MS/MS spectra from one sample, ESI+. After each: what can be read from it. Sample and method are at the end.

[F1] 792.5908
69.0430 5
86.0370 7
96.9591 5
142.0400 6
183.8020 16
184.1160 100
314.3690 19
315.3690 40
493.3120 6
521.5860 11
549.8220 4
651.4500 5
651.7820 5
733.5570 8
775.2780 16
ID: Ion formula probably C46H83NO7P+. This scan alone may not settle the call. Some main peaks are unassigned, so the spectrum may be mixed. tR 46.1 min.

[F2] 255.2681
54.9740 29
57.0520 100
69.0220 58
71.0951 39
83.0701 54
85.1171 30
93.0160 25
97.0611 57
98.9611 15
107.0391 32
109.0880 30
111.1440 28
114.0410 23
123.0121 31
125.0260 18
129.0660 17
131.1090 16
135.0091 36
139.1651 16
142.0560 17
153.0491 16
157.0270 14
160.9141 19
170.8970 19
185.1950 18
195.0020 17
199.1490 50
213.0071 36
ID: Unassigned. tR 46.2 min.

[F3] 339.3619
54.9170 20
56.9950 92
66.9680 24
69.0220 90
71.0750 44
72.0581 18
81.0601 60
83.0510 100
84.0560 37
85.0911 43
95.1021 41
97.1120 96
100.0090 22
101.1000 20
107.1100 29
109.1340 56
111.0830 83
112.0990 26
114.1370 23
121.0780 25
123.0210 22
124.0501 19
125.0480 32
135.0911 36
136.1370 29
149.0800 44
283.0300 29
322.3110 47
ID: Unassigned. tR 46.2 min.

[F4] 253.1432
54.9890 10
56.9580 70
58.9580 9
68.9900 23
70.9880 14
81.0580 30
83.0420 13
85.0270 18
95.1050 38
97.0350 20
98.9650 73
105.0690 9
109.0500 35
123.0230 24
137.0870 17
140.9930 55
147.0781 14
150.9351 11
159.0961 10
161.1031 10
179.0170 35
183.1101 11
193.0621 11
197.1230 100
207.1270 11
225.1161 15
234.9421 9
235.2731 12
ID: Unassigned. tR 46.1 min.

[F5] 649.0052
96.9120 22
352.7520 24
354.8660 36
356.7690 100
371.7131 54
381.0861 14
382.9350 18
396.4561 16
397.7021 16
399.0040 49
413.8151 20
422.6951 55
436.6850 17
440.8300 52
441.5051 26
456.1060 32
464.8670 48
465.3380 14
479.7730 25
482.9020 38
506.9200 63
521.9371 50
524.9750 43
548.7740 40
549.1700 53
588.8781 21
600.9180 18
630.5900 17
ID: Reads as inorganic or metal-containing ion. (p = 0.65). tR 46.2 min.

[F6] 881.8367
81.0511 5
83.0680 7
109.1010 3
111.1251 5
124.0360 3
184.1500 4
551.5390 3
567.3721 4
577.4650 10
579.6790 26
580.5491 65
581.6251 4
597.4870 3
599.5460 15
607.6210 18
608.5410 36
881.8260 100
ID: Ion formula probably C55H110NO6+. The selected precursor is its M+1 isotope peak. tR 46.1 min.

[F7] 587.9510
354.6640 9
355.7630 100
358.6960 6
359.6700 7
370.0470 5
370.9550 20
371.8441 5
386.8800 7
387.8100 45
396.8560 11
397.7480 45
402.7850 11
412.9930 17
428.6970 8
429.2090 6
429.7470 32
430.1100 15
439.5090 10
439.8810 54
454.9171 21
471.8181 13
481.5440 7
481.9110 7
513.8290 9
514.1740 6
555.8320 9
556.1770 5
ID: Reads as inorganic or metal-containing ion. (p = 0.65). tR 46.2 min.

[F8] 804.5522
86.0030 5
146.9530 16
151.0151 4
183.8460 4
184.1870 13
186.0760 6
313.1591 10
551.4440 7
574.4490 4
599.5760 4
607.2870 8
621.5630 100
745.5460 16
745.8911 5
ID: Ion formula probably C44H80NNaO8P+. Another ion of the same compound would help confirm this. (p = 0.52). tR 46.1 min.
Peak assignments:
  599.5760 = C41H75O2+
  186.0760 = C8H12NO4+

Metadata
Sample origin: Homo sapiens
MS platform: Orbitrap Eclipse
Material: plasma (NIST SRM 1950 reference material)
Method: MS/MS in quadrupole linear ion trap
Study: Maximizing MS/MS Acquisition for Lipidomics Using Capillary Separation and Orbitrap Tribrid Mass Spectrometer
